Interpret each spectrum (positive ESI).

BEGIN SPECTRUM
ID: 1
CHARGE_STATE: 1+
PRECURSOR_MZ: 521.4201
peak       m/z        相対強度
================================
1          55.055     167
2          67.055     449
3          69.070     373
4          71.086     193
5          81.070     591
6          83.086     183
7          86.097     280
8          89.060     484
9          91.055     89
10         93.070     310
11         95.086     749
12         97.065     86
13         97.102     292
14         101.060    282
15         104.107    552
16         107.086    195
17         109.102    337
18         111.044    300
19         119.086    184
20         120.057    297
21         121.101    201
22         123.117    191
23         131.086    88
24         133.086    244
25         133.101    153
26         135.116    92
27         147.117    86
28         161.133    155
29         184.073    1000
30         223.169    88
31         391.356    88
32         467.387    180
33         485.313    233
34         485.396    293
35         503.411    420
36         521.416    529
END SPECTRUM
Neutral losses: H2O to 503.411. Small ions: 161.133 C12H17+, 147.117 C11H15+, 133.101 C10H13+, 133.086 C6H13O3+, 131.086 C10H11+, 123.117 C9H15+, 121.101 C9H13+, 119.086 C9H11+, 111.044 C6H7O2+, 109.102 C8H13+, 107.086 C8H11+, 104.107 C5H14NO+, 101.060 C5H9O2+, 97.102 C7H13+, 97.065 C6H9O+, 95.086 C7H11+, 93.070 C7H9+, 91.055 C7H7+, 89.060 C4H9O2+, 86.097 C5H12N+, 83.086 C6H11+, 81.070 C6H9+, 71.086 C5H11+, 69.070 C5H9+. Possible markers: 133.086 (polyethylene glycol unit), 104.107 (choline), 89.060 (polyethylene glycol unit). Eluted at 349 s.

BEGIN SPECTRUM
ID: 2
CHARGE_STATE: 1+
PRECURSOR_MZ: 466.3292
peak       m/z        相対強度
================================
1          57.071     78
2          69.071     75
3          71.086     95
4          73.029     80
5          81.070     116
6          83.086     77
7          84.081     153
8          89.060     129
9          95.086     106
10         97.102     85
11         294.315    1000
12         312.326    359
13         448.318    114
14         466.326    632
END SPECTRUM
Small ions: 97.102 C7H13+, 95.086 C7H11+, 89.060 C4H9O2+, 84.081 C5H10N+, 83.086 C6H11+, 81.070 C6H9+, 73.029 C3H5O2+, 71.086 C5H11+. Possible markers: 84.081 (lysine or pipecolate immonium). Eluted at 339 s.

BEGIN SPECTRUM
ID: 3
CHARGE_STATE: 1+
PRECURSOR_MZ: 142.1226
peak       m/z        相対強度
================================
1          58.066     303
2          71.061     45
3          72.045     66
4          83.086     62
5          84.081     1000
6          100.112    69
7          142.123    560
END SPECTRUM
Ion C8H16NO+, likely [M+H]+ of C8H15NO; structure open. Eluted at 351 s.
Annotated peaks: 142.123 C8H16NO+ precursor; 100.112 C6H14N+; 84.081 C5H10N+; 83.086 C6H11+; 72.045 C3H6NO+; 58.066 C3H8N+

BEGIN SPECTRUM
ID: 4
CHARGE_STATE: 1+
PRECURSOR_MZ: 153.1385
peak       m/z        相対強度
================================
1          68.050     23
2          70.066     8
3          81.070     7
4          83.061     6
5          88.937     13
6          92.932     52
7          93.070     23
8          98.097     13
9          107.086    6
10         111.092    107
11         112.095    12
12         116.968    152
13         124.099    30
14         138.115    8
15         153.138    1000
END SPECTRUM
The ion is C9H17N2+. Eluted at 349 s.

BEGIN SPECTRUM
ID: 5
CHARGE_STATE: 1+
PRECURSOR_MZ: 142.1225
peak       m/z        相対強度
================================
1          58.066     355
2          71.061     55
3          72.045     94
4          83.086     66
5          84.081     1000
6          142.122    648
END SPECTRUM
Ion C8H16NO+, likely [M+H]+ of C8H15NO; structure open. Eluted at 340 s.
Annotated peaks: 142.122 C8H16NO+ precursor; 84.081 C5H10N+; 83.086 C6H11+; 72.045 C3H6NO+; 58.066 C3H8N+

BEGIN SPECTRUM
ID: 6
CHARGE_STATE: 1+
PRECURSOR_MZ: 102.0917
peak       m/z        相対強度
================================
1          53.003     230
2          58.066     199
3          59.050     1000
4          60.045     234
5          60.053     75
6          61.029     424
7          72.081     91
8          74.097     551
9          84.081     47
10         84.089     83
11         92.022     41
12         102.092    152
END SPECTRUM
Ion formula probably C5H12NO+. Eluted at 352 s.
Annotated peaks: 102.092 C5H12NO+ precursor; 84.081 C5H10N+; 74.097 C4H12N+; 72.081 C4H10N+; 60.045 C2H6NO+; 59.050 C3H7O+; 58.066 C3H8N+

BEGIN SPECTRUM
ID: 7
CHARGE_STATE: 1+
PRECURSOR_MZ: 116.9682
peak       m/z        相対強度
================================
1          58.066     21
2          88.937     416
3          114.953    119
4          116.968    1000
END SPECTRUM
Reads as inorganic or metal-containing ion. Eluted at 349 s.

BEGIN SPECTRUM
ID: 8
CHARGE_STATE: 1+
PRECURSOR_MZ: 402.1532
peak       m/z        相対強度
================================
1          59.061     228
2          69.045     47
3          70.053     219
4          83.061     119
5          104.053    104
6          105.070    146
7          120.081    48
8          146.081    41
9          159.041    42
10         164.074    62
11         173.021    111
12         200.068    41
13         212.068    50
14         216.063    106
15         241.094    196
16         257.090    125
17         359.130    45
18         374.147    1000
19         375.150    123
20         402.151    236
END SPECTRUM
Small ions: 105.070 C8H9+, 83.061 C4H7N2+. Eluted at 351 s.

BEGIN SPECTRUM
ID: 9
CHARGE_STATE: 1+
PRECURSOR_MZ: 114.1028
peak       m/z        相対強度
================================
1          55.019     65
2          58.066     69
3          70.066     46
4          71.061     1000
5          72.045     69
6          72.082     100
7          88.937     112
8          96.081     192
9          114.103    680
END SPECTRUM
Ion C5H12N3+, likely [M+H]+ of C5H11N3; structure open. Eluted at 352 s.
Annotated peaks: 114.103 C5H12N3+ precursor; 72.082 C4H10N+; 71.061 C3H7N2+; 70.066 C4H8N+; 58.066 C3H8N+

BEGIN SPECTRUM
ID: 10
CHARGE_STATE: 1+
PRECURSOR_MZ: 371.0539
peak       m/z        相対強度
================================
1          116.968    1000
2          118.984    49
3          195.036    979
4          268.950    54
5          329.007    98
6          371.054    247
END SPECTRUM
Reads as metal adduct ion. Eluted at 343 s.

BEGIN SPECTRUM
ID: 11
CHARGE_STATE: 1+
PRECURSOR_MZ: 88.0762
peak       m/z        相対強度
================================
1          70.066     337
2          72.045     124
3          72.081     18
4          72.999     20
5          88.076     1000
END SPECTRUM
Ion C4H10NO+, likely [M+H]+ of C4H9NO; structure open. Eluted at 350 s.
Annotated peaks: 88.076 C4H10NO+ precursor; 72.045 C3H6NO+; 70.066 C4H8N+

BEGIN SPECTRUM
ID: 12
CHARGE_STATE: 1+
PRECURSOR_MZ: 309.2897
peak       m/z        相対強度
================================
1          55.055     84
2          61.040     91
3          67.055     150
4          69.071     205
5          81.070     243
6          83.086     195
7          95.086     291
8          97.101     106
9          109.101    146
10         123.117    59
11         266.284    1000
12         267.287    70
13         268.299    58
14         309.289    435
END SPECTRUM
The ion is C19H37N2O+. Class: Carboximidic acids and derivatives. Eluted at 348 s.
Annotated peaks: 309.289 C19H37N2O+ precursor; 123.117 C9H15+; 109.101 C8H13+; 97.101 C7H13+; 95.086 C7H11+; 83.086 C6H11+; 81.070 C6H9+; 69.071 C5H9+; 67.055 C5H7+; 55.055 C4H7+

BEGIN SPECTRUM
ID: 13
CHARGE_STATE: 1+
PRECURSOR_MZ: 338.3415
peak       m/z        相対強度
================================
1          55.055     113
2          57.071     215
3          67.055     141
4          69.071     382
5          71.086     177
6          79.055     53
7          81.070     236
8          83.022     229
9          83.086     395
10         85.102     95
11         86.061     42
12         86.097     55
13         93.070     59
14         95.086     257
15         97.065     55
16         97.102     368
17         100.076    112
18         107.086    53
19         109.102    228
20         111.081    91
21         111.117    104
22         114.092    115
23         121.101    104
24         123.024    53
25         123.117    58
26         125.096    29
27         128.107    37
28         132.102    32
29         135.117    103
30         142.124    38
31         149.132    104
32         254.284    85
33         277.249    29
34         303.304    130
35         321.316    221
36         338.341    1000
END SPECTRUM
Ion C22H44NO+, likely [M+H]+ of C22H43NO; structure open. Class: Fatty Acyls. Eluted at 349 s.
Annotated peaks: 338.341 C22H44NO+ precursor; 321.316 C22H41O+; 149.132 C11H17+; 142.124 C8H16NO+; 135.117 C10H15+; 128.107 C7H14NO+; 125.096 C8H13O+; 123.117 C9H15+; 121.101 C9H13+; 114.092 C6H12NO+; 111.117 C8H15+; 111.081 C7H11O+; 109.102 C8H13+; 107.086 C8H11+; 100.076 C5H10NO+; 97.102 C7H13+; 97.065 C6H9O+; 95.086 C7H11+; 93.070 C7H9+; 86.097 C5H12N+; 86.061 C4H8NO+; 85.102 C6H13+; 83.086 C6H11+; 81.070 C6H9+; 79.055 C6H7+; 71.086 C5H11+; 69.071 C5H9+; 67.055 C5H7+; 57.071 C4H9+; 55.055 C4H7+

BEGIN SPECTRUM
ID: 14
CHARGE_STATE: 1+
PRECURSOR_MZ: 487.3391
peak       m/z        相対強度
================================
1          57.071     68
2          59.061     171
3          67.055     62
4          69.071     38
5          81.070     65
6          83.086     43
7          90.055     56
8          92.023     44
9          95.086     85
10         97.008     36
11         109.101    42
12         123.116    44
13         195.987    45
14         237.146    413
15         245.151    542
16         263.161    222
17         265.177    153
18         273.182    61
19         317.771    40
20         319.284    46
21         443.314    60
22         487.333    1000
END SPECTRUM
Small ions: 109.101 C8H13+, 95.086 C7H11+, 90.055 C3H8NO2+, 81.070 C6H9+, 59.061 C2H7N2+. Eluted at 350 s.

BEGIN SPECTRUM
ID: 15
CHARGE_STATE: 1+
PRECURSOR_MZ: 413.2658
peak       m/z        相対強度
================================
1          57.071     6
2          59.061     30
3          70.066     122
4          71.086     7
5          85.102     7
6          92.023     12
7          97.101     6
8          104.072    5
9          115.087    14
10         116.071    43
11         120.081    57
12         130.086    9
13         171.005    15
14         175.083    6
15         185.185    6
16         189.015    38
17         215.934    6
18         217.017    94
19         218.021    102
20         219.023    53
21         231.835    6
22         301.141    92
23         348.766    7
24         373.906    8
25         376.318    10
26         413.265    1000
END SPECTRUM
Small ions: 120.081 C8H10N+, 116.071 C5H10NO2+, 115.087 C5H11N2O+, 97.101 C7H13+, 71.086 C5H11+, 70.066 C4H8N+, 59.061 C2H7N2+. Possible markers: 120.081 (phenylalanine immonium), 70.066 (proline immonium). Eluted at 344 s.

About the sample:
Sample origin: Homo sapiens
Acquired on: Q-Exactive MS
Study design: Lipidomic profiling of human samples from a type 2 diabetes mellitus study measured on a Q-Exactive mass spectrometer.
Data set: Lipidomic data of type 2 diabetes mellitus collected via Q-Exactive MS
